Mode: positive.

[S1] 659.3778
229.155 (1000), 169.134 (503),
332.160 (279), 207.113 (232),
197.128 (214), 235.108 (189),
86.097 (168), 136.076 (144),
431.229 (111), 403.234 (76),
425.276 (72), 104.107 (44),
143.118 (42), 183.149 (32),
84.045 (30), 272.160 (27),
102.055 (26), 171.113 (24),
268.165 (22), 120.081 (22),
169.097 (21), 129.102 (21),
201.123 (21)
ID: C33H51N6O8+; most likely C33H50N6O8 as [M+H]+. No structure assigned. RT 5.0 min.

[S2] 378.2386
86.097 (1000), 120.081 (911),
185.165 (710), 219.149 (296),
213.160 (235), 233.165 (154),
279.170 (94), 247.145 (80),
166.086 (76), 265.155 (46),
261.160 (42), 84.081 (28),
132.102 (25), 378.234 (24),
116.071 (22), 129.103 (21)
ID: Fragment formulas: 185.165 C10H21N2O+, 120.081 C8H10N+, 86.097 C5H12N+. [M+H]+ of C20H31N3O4; a weak lead is Ile-Val-Phe, CCC(C)C(N)C(=O)NC(C(=O)NC(Cc1ccccc1)C(=O)O)C(C)C or something close to it. Likely class: Polypeptides. RT 4.8 min.
Candidates for C20H31N3O4 [M+H]+, with the chance of each: Ile-Val-Phe, CCC(C)C(N)C(=O)NC(C(=O)NC(Cc1ccccc1)C(=O)O)C(C)C: 0.13; Leu-Val-Phe, CC(C)CC(N)C(=O)NC(C(=O)NC(Cc1ccccc1)C(=O)O)C(C)C: 0.10; Val-Leu-Phe, CC(C)CC(NC(=O)C(N)C(C)C)C(=O)NC(Cc1ccccc1)C(=O)O: 0.07; Val-Ile-Phe, CCC(C)C(NC(=O)C(N)C(C)C)C(=O)NC(Cc1ccccc1)C(=O)O: 0.06; something else: 0.64

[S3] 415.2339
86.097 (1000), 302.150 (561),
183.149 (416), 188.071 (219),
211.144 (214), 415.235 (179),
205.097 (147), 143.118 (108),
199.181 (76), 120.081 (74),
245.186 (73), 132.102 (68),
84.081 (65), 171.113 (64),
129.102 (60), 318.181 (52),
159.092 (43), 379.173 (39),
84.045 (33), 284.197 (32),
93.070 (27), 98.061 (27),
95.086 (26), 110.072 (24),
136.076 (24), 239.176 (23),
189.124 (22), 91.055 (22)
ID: [M+H]+ of C22H30N4O4; a weak lead is CC(C)CC(N)C(=O)N1CCCC1C(=O)NC(Cc1c[nH]c2ccccc12)C(=O)O or something close to it. Likely class: Carboxylic acids and derivatives. RT 5.1 min.
Candidates for C22H30N4O4 [M+H]+, with the chance of each: CC(C)CC(N)C(=O)N1CCCC1C(=O)NC(Cc1c[nH]c2ccccc12)C(=O)O: 0.25; CCC(C)C(N)C(=O)N1CCCC1C(=O)NC(Cc1c[nH]c2ccccc12)C(=O)O: 0.18; something else: 0.57

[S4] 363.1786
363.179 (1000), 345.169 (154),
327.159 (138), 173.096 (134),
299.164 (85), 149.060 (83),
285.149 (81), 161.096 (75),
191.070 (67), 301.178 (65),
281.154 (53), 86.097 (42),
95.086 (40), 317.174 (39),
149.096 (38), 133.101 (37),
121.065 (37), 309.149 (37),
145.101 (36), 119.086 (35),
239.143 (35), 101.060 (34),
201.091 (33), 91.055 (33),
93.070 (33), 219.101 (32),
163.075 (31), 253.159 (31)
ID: Losses from the precursor: H2O to 345.169, 2 H2O to 327.159, CH2O2 to 317.174, CH2O2 + H2O to 299.164. Low-mass fragments fit 173.096 C12H13O+, 161.096 C11H13O+, 149.096 C10H13O+, 145.101 C11H13+, 133.101 C10H13+, 121.065 C8H9O+, 119.086 C9H11+, 101.060 C5H9O2+. RT 5.4 min.

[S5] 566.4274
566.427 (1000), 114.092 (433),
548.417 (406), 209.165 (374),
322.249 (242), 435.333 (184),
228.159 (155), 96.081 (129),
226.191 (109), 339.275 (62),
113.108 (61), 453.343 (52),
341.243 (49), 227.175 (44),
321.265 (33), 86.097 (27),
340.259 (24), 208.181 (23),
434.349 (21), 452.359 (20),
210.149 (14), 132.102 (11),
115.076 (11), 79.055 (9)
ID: Losses from the precursor: H2O to 548.417. Main product ions: 548.417 C30H54N5O4+, 435.333 C24H43N4O3+, 322.249 C18H32N3O2+, 228.159 C12H22NO3+, 209.165 C12H21N2O+, 114.092 C6H12NO+. Tentatively O=C1CCCCCNC(=O)CCCCCNC(=O)CCCCCNC(=O)CCCCCNC(=O)CCCCCN1 (C30H55N5O5, [M+H]+). RT 4.8 min.
Candidates for C30H55N5O5 [M+H]+, with the chance of each: O=C1CCCCCNC(=O)CCCCCNC(=O)CCCCCNC(=O)CCCCCNC(=O)CCCCCN1: 0.58; something else: 0.42

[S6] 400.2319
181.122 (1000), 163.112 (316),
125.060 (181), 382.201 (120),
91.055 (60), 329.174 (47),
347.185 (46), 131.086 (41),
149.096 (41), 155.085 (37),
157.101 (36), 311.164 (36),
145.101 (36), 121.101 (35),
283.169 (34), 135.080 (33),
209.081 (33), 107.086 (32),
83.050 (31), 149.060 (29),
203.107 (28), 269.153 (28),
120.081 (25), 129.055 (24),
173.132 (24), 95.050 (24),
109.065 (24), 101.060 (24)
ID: Main product ions: 181.122 C11H17O2+, 163.112 C11H15O+, 125.060 C7H9O2+. C20H34NO7+; most likely C20H30O7 as [M+NH4]+. No structure assigned. RT 5.4 min.

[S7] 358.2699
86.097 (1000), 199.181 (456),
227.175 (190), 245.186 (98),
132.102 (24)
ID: C18H36N3O4+; most likely C18H35N3O4 as [M+H]+. No structure assigned. RT 4.9 min.
Candidates for C18H35N3O4 [M+H]+, with the chance of each: Leu-leu-leu, CC(C)CC(N)C(=O)NC(CC(C)C)C(=O)NC(CC(C)C)C(=O)O: 0.15; Ile-Ile-Ile, CCC(C)C(N)C(=O)NC(C(=O)NC(C(=O)O)C(C)CC)C(C)CC: 0.04; something else: 0.81

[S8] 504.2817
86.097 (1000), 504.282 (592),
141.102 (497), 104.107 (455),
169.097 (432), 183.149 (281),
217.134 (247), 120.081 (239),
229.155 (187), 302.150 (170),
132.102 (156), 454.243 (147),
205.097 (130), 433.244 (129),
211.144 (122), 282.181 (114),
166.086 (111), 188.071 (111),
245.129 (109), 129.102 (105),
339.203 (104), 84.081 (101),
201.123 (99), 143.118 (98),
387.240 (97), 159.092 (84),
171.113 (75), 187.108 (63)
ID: C25H38N5O6+; most likely C25H37N5O6 as [M+H]+. No structure assigned. This scan alone may not settle the call. RT 4.9 min.
Candidates for C25H37N5O6 [M+H]+, with the chance of each: CC(C)CC(N)C(=O)NC(CCC(N)=O)C(=O)NC(Cc1ccccc1)C(=O)N1CCCC1C(=O)O (in silico): 0.13; something else: 0.87

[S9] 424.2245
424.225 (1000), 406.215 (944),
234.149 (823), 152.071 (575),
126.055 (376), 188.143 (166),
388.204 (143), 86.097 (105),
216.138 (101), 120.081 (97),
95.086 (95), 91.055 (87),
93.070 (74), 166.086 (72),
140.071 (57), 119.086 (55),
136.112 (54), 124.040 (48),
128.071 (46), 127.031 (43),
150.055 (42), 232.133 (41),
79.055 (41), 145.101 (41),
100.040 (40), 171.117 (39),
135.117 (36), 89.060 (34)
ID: Losses from the precursor: H2O to 406.215, 2 H2O to 388.204. C23H35ClNO4+; most likely C23H34ClNO4 as [M+H]+. No structure assigned. RT 5.2 min.

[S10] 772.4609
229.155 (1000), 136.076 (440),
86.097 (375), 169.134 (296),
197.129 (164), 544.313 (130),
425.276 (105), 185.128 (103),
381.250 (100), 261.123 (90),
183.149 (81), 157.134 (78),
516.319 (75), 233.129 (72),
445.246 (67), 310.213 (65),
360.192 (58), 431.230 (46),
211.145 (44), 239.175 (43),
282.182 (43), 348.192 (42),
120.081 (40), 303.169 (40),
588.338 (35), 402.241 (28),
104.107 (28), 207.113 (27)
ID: Peaks explained: 544.313 C28H42N5O6+, 229.155 C11H21N2O3+, 197.129 C10H17N2O2+, 169.134 C9H17N2O+, 136.076 C8H10NO+, 86.097 C5H12N+. Tentative composition C39H62N7O9+. RT 5.5 min.

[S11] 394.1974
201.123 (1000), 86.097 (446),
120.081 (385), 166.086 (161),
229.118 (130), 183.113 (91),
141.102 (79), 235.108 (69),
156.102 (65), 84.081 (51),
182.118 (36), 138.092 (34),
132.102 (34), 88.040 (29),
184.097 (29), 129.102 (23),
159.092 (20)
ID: [M+H]+ of C19H27N3O6; a weak lead is Asp-Ile-Phe, CCC(C)C(NC(=O)C(N)CC(=O)O)C(=O)NC(Cc1ccccc1)C(=O)O or something close to it. Likely class: Polypeptides. RT 4.8 min.
Candidates for C19H27N3O6 [M+H]+, with the chance of each: Asp-Ile-Phe, CCC(C)C(NC(=O)C(N)CC(=O)O)C(=O)NC(Cc1ccccc1)C(=O)O: 0.52; Asp-Leu-Phe, CC(C)CC(NC(=O)C(N)CC(=O)O)C(=O)NC(Cc1ccccc1)C(=O)O: 0.07; something else: 0.41

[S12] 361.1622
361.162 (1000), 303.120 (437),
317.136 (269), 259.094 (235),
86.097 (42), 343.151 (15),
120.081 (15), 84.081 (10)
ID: Tentative composition C18H26NaO6+. RT 4.9 min.

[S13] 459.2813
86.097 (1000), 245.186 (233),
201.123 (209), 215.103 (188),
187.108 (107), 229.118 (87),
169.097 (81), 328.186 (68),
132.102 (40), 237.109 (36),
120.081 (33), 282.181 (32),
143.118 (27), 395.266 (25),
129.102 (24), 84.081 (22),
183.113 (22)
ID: [M+H]+ of C21H38N4O7; a weak lead is CCC(C)C(N)C(=O)NC(CC(C)C)C(=O)NC(CC(=O)O)C(=O)NC(C(=O)O)C(C)C or something close to it. Likely class: Polypeptides. RT 4.9 min.

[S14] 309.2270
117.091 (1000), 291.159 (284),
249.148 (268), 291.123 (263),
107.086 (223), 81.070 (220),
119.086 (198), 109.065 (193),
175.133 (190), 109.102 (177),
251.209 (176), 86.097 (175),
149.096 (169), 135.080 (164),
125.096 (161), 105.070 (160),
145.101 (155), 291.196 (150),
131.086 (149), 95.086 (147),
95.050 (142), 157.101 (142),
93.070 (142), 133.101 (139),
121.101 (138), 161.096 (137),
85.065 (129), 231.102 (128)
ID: Low-mass fragments fit 117.091 C6H13O2+, 109.102 C8H13+, 109.065 C7H9O+, 107.086 C8H11+, 105.070 C8H9+, 95.086 C7H11+, 95.050 C6H7O+, 86.097 C5H12N+. Often a marker: 86.097 (leucine or isoleucine immonium); isomers are possible. RT 5.4 min.

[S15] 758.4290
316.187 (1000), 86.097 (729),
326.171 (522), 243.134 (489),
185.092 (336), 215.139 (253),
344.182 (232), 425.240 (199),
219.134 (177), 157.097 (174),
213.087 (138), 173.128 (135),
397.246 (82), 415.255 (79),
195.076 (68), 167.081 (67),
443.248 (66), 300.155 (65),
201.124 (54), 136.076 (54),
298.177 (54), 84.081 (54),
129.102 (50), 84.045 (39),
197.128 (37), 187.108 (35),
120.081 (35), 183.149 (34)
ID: C34H60N7O12+; most likely C34H59N7O12 as [M+H]+. No structure assigned. This scan alone may not settle the call. RT 4.8 min.

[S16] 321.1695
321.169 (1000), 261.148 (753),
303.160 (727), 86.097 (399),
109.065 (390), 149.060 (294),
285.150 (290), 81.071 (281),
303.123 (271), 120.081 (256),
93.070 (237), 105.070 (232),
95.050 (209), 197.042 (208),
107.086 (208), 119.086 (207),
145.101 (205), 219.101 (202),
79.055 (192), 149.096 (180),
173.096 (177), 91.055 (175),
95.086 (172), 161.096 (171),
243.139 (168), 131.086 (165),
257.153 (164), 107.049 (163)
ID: Losses from the precursor: H2O to 303.160, 2 H2O to 285.150, C2H4O2 to 261.148. Low-mass fragments fit 149.096 C10H13O+, 145.101 C11H13+, 120.081 C8H10N+, 119.086 C9H11+, 109.065 C7H9O+, 107.086 C8H11+, 105.070 C8H9+, 86.097 C5H12N+. Often a marker: 120.081 (phenylalanine immonium), 86.097 (leucine or isoleucine immonium); isomers are possible. RT 5.0 min.

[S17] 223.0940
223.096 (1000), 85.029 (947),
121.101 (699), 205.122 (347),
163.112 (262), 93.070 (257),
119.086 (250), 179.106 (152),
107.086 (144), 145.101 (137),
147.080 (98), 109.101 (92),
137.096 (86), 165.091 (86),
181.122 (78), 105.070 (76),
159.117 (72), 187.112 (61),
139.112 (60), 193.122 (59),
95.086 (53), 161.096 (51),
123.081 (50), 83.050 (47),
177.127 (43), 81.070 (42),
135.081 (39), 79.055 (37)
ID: C10H16NaO4+; most likely C10H16O4 as [M+Na]+. No structure assigned. This scan alone may not settle the call. RT 4.9 min.

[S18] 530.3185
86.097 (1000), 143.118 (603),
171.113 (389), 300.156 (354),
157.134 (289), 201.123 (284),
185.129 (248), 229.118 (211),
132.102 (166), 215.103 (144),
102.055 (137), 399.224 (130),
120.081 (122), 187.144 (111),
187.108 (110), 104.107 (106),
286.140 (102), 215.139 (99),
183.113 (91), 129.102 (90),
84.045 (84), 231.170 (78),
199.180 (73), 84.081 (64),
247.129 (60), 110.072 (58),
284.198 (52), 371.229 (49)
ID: C24H44N5O8+; most likely C24H43N5O8 as [M+H]+. No structure assigned. RT 5.0 min.

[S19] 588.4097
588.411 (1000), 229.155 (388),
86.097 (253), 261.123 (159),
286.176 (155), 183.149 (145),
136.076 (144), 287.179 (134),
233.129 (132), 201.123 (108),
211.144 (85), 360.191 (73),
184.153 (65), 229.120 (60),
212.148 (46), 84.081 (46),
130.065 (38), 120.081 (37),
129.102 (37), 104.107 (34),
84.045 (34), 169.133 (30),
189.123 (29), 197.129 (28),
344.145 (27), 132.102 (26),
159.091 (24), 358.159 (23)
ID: Tentatively O=C1CCCCCNC(=O)CCCCCNC(=O)CCCCCNC(=O)CCCCCNC(=O)CCCCCN1 (C30H55N5O5, [M+Na]+). This ion alone may not settle the call. RT 5.0 min.

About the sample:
Species named by the depositors: Lingulodinium
Mass spectrometer: Q Exactive
Preparation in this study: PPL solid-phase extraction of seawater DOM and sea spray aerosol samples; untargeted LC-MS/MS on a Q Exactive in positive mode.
This injection: method: positive mode; material: seawater dissolved organic matter (PPL extracted); setting: coastal pier, red tide bloom
Project: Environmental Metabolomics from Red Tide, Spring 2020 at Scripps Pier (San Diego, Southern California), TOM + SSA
Keywords: DOM, TOM, Environmental Metabolomics, Sea Spray Aerosols, Red Tide, Dinoflagelate
